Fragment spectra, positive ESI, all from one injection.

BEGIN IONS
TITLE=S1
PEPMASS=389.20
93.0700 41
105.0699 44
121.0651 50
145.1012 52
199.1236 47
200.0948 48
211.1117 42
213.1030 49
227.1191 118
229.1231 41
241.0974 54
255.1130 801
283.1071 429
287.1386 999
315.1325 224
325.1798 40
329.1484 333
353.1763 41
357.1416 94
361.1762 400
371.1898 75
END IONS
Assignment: By mass alone: 145.1012 C11H13+, 121.0651 C8H9O+. Retention time: 7.7 min.

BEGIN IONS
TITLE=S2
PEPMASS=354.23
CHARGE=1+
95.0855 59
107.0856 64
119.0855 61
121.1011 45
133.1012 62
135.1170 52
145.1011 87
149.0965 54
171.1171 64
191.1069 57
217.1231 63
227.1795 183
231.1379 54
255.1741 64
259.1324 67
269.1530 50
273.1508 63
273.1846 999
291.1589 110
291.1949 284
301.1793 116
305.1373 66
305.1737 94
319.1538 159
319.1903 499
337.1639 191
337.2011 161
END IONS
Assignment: By mass alone: 145.1011 C11H13+, 133.1012 C10H13+, 107.0856 C8H11+. Retention time: 7.8 min.

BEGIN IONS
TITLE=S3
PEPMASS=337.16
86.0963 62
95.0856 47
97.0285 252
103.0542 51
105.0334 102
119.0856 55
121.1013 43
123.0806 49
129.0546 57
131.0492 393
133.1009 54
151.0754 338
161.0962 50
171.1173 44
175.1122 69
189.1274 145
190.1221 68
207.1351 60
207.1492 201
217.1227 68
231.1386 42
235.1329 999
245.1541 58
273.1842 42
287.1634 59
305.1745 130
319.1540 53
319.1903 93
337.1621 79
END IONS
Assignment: By mass alone: 129.0546 C6H9O3+, 97.0285 C5H5O2+, 86.0963 C5H12N+. Retention time: 7.8 min.

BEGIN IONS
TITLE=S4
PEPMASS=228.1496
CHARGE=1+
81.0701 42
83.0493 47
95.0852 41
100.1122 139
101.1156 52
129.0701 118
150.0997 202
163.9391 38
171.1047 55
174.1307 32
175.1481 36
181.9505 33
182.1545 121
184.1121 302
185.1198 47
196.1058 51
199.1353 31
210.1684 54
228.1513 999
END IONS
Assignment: By mass alone: 129.0701 C10H9+, 100.1122 C6H14N+, 81.0701 C6H9+. Retention time: 7.9 min.

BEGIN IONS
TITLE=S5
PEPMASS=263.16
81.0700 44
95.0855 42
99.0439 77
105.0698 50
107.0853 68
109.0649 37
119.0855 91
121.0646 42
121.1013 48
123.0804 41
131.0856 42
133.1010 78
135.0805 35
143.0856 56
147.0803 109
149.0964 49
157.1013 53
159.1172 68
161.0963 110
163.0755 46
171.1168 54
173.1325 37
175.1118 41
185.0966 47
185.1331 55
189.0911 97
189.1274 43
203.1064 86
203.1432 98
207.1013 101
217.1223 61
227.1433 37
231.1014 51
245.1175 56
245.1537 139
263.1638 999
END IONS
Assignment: By mass alone: 159.1172 C12H15+, 107.0853 C8H11+, 99.0439 C5H7O2+. Retention time: 7.9 min.

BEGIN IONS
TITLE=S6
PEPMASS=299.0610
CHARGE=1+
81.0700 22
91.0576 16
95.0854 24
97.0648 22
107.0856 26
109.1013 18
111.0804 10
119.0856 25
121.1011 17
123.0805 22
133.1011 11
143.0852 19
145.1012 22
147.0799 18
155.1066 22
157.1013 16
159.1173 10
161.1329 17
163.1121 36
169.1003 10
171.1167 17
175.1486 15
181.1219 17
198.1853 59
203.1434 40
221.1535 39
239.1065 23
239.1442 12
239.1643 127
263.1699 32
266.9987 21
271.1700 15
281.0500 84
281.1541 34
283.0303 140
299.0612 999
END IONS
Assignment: By mass alone: 97.0648 C6H9O+, 95.0854 C7H11+, 81.0700 C6H9+. Retention time: 8.0 min.

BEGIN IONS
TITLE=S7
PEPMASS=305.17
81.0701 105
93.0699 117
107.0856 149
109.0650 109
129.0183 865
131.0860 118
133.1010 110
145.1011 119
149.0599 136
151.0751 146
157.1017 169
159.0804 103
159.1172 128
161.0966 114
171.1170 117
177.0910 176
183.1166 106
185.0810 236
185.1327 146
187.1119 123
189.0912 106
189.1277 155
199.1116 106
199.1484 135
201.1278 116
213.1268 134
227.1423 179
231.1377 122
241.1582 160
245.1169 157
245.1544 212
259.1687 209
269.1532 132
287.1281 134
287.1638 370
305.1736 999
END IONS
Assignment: By mass alone: 159.1172 C12H15+, 157.1017 C12H13+, 107.0856 C8H11+. Retention time: 8.1 min.

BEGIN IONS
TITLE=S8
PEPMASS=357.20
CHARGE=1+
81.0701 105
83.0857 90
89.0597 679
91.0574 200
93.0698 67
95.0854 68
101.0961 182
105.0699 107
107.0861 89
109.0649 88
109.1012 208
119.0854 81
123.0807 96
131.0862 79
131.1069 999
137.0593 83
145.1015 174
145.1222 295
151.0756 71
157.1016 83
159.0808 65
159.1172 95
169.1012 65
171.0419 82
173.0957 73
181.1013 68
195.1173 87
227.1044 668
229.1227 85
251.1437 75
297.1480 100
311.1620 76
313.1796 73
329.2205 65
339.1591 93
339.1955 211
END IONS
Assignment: By mass alone: 131.1069 C7H15O2+, 109.1012 C8H13+, 89.0597 C4H9O2+. Retention time: 8.1 min.

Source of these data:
Source given for the study: environmental samples
Mass spectrometer: Q Exactive
Preparation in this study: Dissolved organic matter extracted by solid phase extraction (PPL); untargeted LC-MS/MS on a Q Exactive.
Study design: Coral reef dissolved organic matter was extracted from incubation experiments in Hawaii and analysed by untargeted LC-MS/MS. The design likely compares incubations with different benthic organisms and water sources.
Run details: extract: solid phase extraction PPL; material: coral reef dissolved organic matter (PPL extract); setting: coral reef incubation experiment
Project: Coral reef DOM - REACTOME Hawaii 2017
Keywords: Coral, Incubation, Marine DOM
MassIVE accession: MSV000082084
